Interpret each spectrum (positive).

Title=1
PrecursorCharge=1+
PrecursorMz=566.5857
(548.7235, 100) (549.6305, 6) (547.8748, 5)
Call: Ion formula probably C37H76NO2+. It comes off at 3789 s.

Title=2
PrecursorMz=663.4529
(551.3272, 100)[C34H48O4P+] (607.3895, 64)[C38H56O4P+ (loss of C4H8)] (495.2643, 61)[C30H40O4P+] (663.4525, 17)[C42H64O4P+ precursor]
Call: [M+H]+ of C42H63O4P; probably Tris(2,4-di-tert-butylphenyl)phosphate, CC(C)(C)c1ccc(OP(=O)(Oc2ccc(C(C)(C)C)cc2C(C)(C)C)Oc2ccc(C(C)(C)C)cc2C(C)(C)C)c(C(C)(C)C)c1 or a near isomer. Class: Organic phosphoric acids and derivatives. Estimated probability 0.75. It comes off at 3796 s.
Candidates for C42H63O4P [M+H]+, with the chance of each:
Tris(2,4-di-tert-butylphenyl)phosphate, CC(C)(C)c1ccc(OP(=O)(Oc2ccc(C(C)(C)C)cc2C(C)(C)C)Oc2ccc(C(C)(C)C)cc2C(C)(C)C)c(C(C)(C)C)c1: 0.40
tris(3,5-ditert-butylphenyl) phosphate, CC(C)(C)c1cc(OP(=O)(Oc2cc(C(C)(C)C)cc(C(C)(C)C)c2)Oc2cc(C(C)(C)C)cc(C(C)(C)C)c2)cc(C(C)(C)C)c1: 0.04
something else: 0.56

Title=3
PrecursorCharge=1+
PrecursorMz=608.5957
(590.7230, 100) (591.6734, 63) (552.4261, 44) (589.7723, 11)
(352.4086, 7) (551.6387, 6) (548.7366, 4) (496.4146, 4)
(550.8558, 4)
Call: Ion formula probably C39H78NO3+. It comes off at 3803 s.

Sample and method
Source: Homo sapiens
Acquired on: LTQ Orbitrap Velos
Sample metadata: method: lipidomics LC-MS/MS, HSST3 column, positive mode; time: 24 h; treatment: icMERS-CoV infection; material: primary lung fibroblasts
Study: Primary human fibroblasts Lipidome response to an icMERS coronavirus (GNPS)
